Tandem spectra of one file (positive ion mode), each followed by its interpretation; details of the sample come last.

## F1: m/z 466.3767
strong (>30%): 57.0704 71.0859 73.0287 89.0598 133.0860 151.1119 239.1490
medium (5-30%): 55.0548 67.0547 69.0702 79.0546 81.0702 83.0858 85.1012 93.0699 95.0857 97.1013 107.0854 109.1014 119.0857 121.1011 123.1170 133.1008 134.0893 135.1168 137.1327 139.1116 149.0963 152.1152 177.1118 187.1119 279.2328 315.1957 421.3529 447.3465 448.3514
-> Ion formula probably C24H52NO7+. This scan alone may not settle the call. Confidence 0.64. Retention 5.7 min.
Assigned peaks: 55.0548 C4H7+; 57.0704 C4H9+; 67.0547 C5H7+; 69.0702 C5H9+; 71.0859 C5H11+; 73.0287 C3H5O2+; 79.0546 C6H7+; 81.0702 C6H9+; 83.0858 C6H11+; 85.1012 C6H13+; 93.0699 C7H9+; 95.0857 C7H11+; 97.1013 C7H13+; 107.0854 C8H11+; 109.1014 C8H13+; 119.0857 C9H11+; 121.1011 C9H13+; 123.1170 C9H15+; 133.1008 C10H13+; 135.1168 C10H15+; 137.1327 C10H17+; 139.1116 C9H15O+; 149.0963 C10H13O+; 151.1119 C10H15O+; 187.1119 C13H15O+; 239.1490 C10H23O6+; 421.3529 C23H49O6+ (CH3NO lost)

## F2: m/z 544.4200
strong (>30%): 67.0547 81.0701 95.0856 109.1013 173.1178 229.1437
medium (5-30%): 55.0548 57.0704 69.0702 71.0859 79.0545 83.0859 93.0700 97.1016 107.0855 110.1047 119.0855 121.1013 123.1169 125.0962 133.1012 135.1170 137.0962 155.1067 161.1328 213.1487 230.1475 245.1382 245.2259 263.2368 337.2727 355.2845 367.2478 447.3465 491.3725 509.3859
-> Ion formula probably C30H58NO7+. Retention 5.7 min.
Assigned peaks: 55.0548 C4H7+; 57.0704 C4H9+; 67.0547 C5H7+; 69.0702 C5H9+; 71.0859 C5H11+; 79.0545 C6H7+; 81.0701 C6H9+; 83.0859 C6H11+; 93.0700 C7H9+; 95.0856 C7H11+; 97.1016 C7H13+; 107.0855 C8H11+; 109.1013 C8H13+; 119.0855 C9H11+; 121.1013 C9H13+; 123.1169 C9H15+; 125.0962 C8H13O+; 133.1012 C10H13+; 135.1170 C10H15+; 137.0962 C9H13O+; 155.1067 C9H15O2+; 161.1328 C12H17+; 173.1178 C9H17O3+; 213.1487 C12H21O3+; 229.1437 C12H21O4+; 245.1382 C12H21O5+; 245.2259 C18H29+; 263.2368 C18H31O+; 337.2727 C21H37O3+; 355.2845 C21H39O4+ (C9H19NO3 lost); 447.3465 C28H47O4+ (C2H11NO3 lost); 491.3725 C30H51O5+ (2 H2O + NH3 lost); 509.3859 C30H53O6+ (H2O + NH3 lost)

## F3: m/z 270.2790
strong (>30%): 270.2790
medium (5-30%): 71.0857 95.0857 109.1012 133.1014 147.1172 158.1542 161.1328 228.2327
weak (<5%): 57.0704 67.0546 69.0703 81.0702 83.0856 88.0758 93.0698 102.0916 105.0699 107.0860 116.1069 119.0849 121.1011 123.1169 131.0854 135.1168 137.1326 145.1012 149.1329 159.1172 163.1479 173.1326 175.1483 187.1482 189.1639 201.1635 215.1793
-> Ion formula probably C17H36NO+. Confidence 0.81. Retention 5.7 min.
Assigned peaks: 57.0704 C4H9+; 67.0546 C5H7+; 69.0703 C5H9+; 71.0857 C5H11+ (C12H25NO lost); 81.0702 C6H9+ (C11H27NO lost); 83.0856 C6H11+ (C11H25NO lost); 88.0758 C4H10NO+ (C13H26 lost); 93.0698 C7H9+ (C10H27NO lost); 95.0857 C7H11+ (C10H25NO lost); 102.0916 C5H12NO+ (C12H24 lost); 107.0860 C8H11+ (C9H25NO lost); 109.1012 C8H13+ (C9H23NO lost); 116.1069 C6H14NO+ (C11H22 lost); 121.1011 C9H13+ (C8H23NO lost); 123.1169 C9H15+ (C8H21NO lost); 135.1168 C10H15+ (C7H21NO lost); 137.1326 C10H17+ (C7H19NO lost); 158.1542 C9H20NO+ (C8H16 lost); 228.2327 C14H30NO+ (C3H6 lost); 270.2790 C17H36NO+ precursor

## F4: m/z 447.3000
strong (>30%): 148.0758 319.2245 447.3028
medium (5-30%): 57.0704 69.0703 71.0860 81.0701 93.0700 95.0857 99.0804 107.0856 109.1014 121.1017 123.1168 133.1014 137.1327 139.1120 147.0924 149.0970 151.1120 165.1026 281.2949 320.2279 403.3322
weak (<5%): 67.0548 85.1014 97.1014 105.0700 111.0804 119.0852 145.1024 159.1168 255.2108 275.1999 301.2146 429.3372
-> Small ions: 149.0970 C10H13O+, 137.1327 C10H17+, 133.1014 C10H13+, 123.1168 C9H15+, 121.1017 C9H13+, 109.1014 C8H13+, 107.0856 C8H11+, 95.0857 C7H11+, 93.0700 C7H9+, 81.0701 C6H9+, 71.0860 C5H11+, 69.0703 C5H9+, 57.0704 C4H9+. No confident formula. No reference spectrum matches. Retention 5.7 min.

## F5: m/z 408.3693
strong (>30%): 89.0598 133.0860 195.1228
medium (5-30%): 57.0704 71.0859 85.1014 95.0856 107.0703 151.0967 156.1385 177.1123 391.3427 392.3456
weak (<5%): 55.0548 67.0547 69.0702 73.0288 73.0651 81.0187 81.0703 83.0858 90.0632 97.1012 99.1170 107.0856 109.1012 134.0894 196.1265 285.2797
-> Tentatively 2-[2-[2-(2-tetradecoxyethoxy)ethoxy]ethoxy]ethanol, CCCCCCCCCCCCCCOCCOCCOCCOCCO or a related isomer (C22H46O5, [M+NH4]+). Likely class: Organooxygen compounds. Confidence 0.69. Retention 5.7 min.
Assigned peaks: 57.0704 C4H9+; 71.0859 C5H11+; 85.1014 C6H13+; 95.0856 C7H11+; 107.0703 C4H11O3+; 151.0967 C6H15O4+; 156.1385 C9H18NO+; 195.1228 C8H19O5+; 391.3427 C22H47O5+ (NH3 lost)
Chance of each structure for C22H46O5 [M+NH4]+: 2-[2-[2-(2-tetradecoxyethoxy)ethoxy]ethoxy]ethanol, CCCCCCCCCCCCCCOCCOCCOCCOCCO (69%); something else (31%)

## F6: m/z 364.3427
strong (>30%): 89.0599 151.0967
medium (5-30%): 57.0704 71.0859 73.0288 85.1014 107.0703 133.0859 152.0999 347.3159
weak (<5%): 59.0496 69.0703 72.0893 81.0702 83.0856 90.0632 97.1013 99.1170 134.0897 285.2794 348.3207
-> Tentatively 2-[2-(2-tetradecoxyethoxy)ethoxy]ethanol, CCCCCCCCCCCCCCOCCOCCOCCO or a related isomer (C20H42O4, [M+NH4]+). Likely class: Organooxygen compounds. Confidence 0.59. Retention 5.7 min.
Assigned peaks: 57.0704 C4H9+; 71.0859 C5H11+; 73.0288 C3H5O2+; 85.1014 C6H13+; 107.0703 C4H11O3+; 151.0967 C6H15O4+; 347.3159 C20H43O4+ (NH3 lost)
Chance of each structure for C20H42O4 [M+NH4]+: 2-[2-(2-tetradecoxyethoxy)ethoxy]ethanol, CCCCCCCCCCCCCCOCCOCCOCCO (59%); something else (41%)

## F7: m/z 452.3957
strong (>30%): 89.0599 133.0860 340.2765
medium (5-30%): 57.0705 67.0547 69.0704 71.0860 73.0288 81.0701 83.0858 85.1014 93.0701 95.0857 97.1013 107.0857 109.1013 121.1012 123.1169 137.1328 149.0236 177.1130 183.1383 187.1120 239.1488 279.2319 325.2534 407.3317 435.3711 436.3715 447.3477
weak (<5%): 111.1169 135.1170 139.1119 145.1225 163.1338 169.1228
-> Ion formula probably C24H54NO6+. Confidence 0.71. Retention 5.7 min.
Assigned peaks: 57.0705 C4H9+; 67.0547 C5H7+; 69.0704 C5H9+; 71.0860 C5H11+; 73.0288 C3H5O2+; 81.0701 C6H9+; 83.0858 C6H11+; 85.1014 C6H13+; 93.0701 C7H9+; 95.0857 C7H11+; 97.1013 C7H13+; 107.0857 C8H11+; 109.1013 C8H13+; 111.1169 C8H15+; 121.1012 C9H13+; 123.1169 C9H15+; 135.1170 C10H15+; 137.1328 C10H17+; 163.1338 C8H19O3+; 183.1383 C11H19O2+; 239.1488 C10H23O6+; 435.3711 C24H51O6+ (NH3 lost)
Chance of each structure for C24H50O6 [M+NH4]+: CCCCCCCCCCCCCCOCCOCCOCCOCCOCCO (43%); something else (57%)

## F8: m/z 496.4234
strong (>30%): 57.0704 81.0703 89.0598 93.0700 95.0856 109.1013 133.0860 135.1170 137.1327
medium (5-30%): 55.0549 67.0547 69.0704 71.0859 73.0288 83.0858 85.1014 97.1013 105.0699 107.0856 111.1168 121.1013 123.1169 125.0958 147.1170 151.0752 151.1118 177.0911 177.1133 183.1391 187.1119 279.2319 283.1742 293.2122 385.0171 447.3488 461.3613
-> C26H58NO7+; most likely C26H54O7 as [M+NH4]+. No structure assigned. This scan alone may not settle the call. Confidence 0.81. Retention 5.7 min.
Assigned peaks: 55.0549 C4H7+; 57.0704 C4H9+; 67.0547 C5H7+; 69.0704 C5H9+; 71.0859 C5H11+; 73.0288 C3H5O2+; 81.0703 C6H9+; 83.0858 C6H11+; 85.1014 C6H13+; 93.0700 C7H9+; 95.0856 C7H11+; 97.1013 C7H13+; 105.0699 C8H9+; 107.0856 C8H11+; 109.1013 C8H13+; 111.1168 C8H15+; 121.1013 C9H13+; 123.1169 C9H15+; 125.0958 C8H13O+; 135.1170 C10H15+; 137.1327 C10H17+; 147.1170 C11H15+; 151.0752 C9H11O2+; 151.1118 C10H15O+; 177.0911 C11H13O2+; 183.1391 C11H19O2+; 187.1119 C13H15O+; 283.1742 C12H27O7+
Chance of each structure for C26H54O7 [M+NH4]+: 3,6,9,12,15,18-Hexaoxadotriacontan-1-ol, CCCCCCCCCCCCCCOCCOCCOCCOCCOCCOCCO (28%); CCCCCCCCCCCCC(C)OCCOCCOCCOCCOCCOCCO (in silico) (5%); something else (67%)

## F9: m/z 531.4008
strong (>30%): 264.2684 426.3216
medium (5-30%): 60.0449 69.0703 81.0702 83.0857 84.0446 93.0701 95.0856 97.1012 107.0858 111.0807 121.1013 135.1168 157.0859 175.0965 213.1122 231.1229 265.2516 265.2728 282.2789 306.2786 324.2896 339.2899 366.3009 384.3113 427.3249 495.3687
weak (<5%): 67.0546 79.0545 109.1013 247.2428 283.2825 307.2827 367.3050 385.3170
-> Small ions: 135.1168 C10H15+, 121.1013 C9H13+, 107.0858 C8H11+, 97.1012 C7H13+, 95.0856 C7H11+, 93.0701 C7H9+, 84.0446 C4H6NO+, 83.0857 C6H11+, 81.0702 C6H9+, 69.0703 C5H9+, 60.0449 C2H6NO+. Candidate ion formulas, none certain: C28H55N2O7+ (score 0.40, explains 90%). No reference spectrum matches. Retention 5.7 min.

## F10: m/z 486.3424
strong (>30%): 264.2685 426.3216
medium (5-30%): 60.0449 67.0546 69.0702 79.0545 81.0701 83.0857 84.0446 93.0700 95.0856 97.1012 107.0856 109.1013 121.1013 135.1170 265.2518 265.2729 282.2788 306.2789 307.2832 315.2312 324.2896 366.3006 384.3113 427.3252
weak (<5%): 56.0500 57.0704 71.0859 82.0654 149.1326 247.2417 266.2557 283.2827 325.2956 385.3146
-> Tentatively [(2S,3S,4R)-2-acetamido-3,4-diacetyloxyoctadecyl] acetate, CCCCCCCCCCCCCCC(OC(C)=O)C(OC(C)=O)C(COC(C)=O)NC(C)=O or a related isomer (C26H47NO7, [M+H]+). Likely class: Carboxylic acids and derivatives. Confidence 0.51. Retention 5.7 min.
Assigned peaks: 57.0704 C4H9+; 60.0449 C2H6NO+; 67.0546 C5H7+; 69.0702 C5H9+; 79.0545 C6H7+; 81.0701 C6H9+; 82.0654 C5H8N+; 83.0857 C6H11+; 84.0446 C4H6NO+; 93.0700 C7H9+; 95.0856 C7H11+; 97.1012 C7H13+; 107.0856 C8H11+; 109.1013 C8H13+; 121.1013 C9H13+; 135.1170 C10H15+; 264.2685 C18H34N+; 265.2518 C18H33O+; 282.2788 C18H36NO+; 306.2789 C20H36NO+ (C6H12O6 lost); 324.2896 C20H38NO2+ (C6H10O5 lost); 366.3006 C22H40NO3+ (C4H8O4 lost); 384.3113 C22H42NO4+ (C4H6O3 lost); 426.3216 C24H44NO5+ (C2H4O2 lost)
Chance of each structure for C26H47NO7 [M+H]+: [(2S,3S,4R)-2-acetamido-3,4-diacetyloxyoctadecyl] acetate, CCCCCCCCCCCCCCC(OC(C)=O)C(OC(C)=O)C(COC(C)=O)NC(C)=O (32%); CC(=O)NC(COC(C)=O)C(OC(C)=O)C(CCCCCCCCCCCC(C)C)OC(C)=O (in silico) (6%); something else (62%)

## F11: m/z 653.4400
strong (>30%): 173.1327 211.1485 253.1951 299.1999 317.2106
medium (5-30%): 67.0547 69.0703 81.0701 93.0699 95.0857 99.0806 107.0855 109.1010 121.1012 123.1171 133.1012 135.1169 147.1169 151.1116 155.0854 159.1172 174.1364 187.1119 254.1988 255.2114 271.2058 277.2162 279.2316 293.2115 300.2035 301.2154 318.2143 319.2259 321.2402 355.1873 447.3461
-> Ion formula probably C40H61O7+. This ion alone may not settle the call. Confidence 0.53. Retention 5.7 min.
Assigned peaks: 67.0547 C5H7+; 69.0703 C5H9+; 81.0701 C6H9+; 93.0699 C7H9+; 95.0857 C7H11+; 99.0806 C6H11O+; 107.0855 C8H11+; 109.1010 C8H13+; 121.1012 C9H13+; 123.1171 C9H15+; 133.1012 C10H13+; 135.1169 C10H15+; 147.1169 C11H15+; 151.1116 C10H15O+; 155.0854 C12H11+; 159.1172 C12H15+; 173.1327 C13H17+; 187.1119 C13H15O+; 211.1485 C16H19+; 253.1951 C19H25+; 255.2114 C19H27+; 271.2058 C19H27O+; 277.2162 C18H29O2+; 279.2316 C18H31O2+; 293.2115 C18H29O3+; 299.1999 C20H27O2+; 301.2154 C20H29O2+; 317.2106 C20H29O3+; 319.2259 C20H31O3+; 447.3461 C28H47O4+

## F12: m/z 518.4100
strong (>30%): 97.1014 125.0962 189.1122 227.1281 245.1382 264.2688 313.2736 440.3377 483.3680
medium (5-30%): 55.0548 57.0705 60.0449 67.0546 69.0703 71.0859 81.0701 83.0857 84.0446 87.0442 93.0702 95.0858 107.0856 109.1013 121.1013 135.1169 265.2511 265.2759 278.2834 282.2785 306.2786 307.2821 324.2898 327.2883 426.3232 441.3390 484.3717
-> Small ions: 135.1169 C10H15+, 121.1013 C9H13+, 109.1013 C8H13+, 107.0856 C8H11+, 97.1014 C7H13+, 95.0858 C7H11+, 93.0702 C7H9+, 87.0442 C4H7O2+, 84.0446 C4H6NO+, 83.0857 C6H11+, 81.0701 C6H9+, 71.0859 C5H11+, 69.0703 C5H9+, 67.0546 C5H7+, 60.0449 C2H6NO+, 57.0705 C4H9+, 55.0548 C4H7+. No confident formula. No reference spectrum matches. Retention 5.8 min.

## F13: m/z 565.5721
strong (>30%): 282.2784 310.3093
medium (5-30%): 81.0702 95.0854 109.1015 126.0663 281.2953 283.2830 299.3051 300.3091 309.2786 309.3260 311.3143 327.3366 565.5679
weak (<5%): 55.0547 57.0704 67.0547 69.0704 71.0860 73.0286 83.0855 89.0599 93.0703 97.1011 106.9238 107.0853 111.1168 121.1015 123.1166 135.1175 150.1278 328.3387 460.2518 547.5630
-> Small ions: 109.1015 C8H13+, 95.0854 C7H11+, 81.0702 C6H9+. No confident formula. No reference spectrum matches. Retention 5.8 min.

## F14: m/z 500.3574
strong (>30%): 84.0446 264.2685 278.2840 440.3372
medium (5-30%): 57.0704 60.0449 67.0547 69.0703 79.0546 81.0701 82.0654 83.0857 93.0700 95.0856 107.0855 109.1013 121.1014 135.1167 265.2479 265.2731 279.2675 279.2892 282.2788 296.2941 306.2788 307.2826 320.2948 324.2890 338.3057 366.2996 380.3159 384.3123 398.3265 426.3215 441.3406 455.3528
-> Ion formula probably C27H50NO7+. Confidence 0.88. Retention 5.8 min.
Assigned peaks: 57.0704 C4H9+; 60.0449 C2H6NO+; 67.0547 C5H7+; 69.0703 C5H9+; 79.0546 C6H7+; 81.0701 C6H9+; 82.0654 C5H8N+; 83.0857 C6H11+; 84.0446 C4H6NO+; 93.0700 C7H9+; 95.0856 C7H11+; 107.0855 C8H11+; 109.1013 C8H13+; 121.1014 C9H13+; 135.1167 C10H15+; 264.2685 C18H34N+; 278.2840 C19H36N+; 279.2675 C19H35O+; 282.2788 C18H36NO+; 296.2941 C19H38NO+; 306.2788 C20H36NO+ (C7H14O6 lost); 320.2948 C21H38NO+ (C6H12O6 lost); 324.2890 C20H38NO2+ (C7H12O5 lost); 338.3057 C21H40NO2+ (C6H10O5 lost); 366.2996 C22H40NO3+ (C5H10O4 lost); 380.3159 C23H42NO3+ (C4H8O4 lost); 384.3123 C22H42NO4+ (C5H8O3 lost); 398.3265 C23H44NO4+ (C4H6O3 lost); 426.3215 C24H44NO5+ (C3H6O2 lost); 440.3372 C25H46NO5+ (C2H4O2 lost)

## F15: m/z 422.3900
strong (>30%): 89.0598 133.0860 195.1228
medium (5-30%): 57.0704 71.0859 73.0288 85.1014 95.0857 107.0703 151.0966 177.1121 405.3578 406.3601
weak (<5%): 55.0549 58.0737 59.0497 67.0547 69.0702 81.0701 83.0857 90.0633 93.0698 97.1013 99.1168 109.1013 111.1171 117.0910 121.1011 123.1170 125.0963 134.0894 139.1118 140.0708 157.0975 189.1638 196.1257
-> Small ions: 107.0703 C4H11O3+, 95.0857 C7H11+, 89.0598 C4H9O2+, 85.1014 C6H13+, 73.0288 C3H5O2+, 71.0859 C5H11+, 57.0704 C4H9+. No confident formula. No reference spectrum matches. Retention 5.8 min.

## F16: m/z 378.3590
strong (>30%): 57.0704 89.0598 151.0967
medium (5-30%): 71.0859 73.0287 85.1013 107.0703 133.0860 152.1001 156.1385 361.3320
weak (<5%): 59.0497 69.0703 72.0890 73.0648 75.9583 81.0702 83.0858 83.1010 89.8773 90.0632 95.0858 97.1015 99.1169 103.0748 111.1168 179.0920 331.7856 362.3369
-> [M+NH4]+ of C21H44O4; probably 2-[2-(2-pentadecoxyethoxy)ethoxy]ethanol, CCCCCCCCCCCCCCCOCCOCCOCCO or a near isomer. Likely class: Organooxygen compounds. Confidence 0.70. Retention 5.8 min.
Assigned peaks: 57.0704 C4H9+; 71.0859 C5H11+; 73.0287 C3H5O2+; 85.1013 C6H13+; 107.0703 C4H11O3+; 151.0967 C6H15O4+; 156.1385 C9H18NO+; 361.3320 C21H45O4+ (NH3 lost)
Chance of each structure for C21H44O4 [M+NH4]+: 2-[2-(2-pentadecoxyethoxy)ethoxy]ethanol, CCCCCCCCCCCCCCCOCCOCCOCCO (70%); something else (30%)

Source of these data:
Instrument: Q Exactive
Preparation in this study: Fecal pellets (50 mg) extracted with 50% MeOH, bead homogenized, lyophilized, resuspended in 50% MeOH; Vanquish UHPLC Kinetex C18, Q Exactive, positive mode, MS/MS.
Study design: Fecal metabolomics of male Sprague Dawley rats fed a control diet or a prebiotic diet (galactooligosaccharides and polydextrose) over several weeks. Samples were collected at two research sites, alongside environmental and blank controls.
Run details: run type: medium control; material: bedding
Dataset: ONR RatStudy
Repository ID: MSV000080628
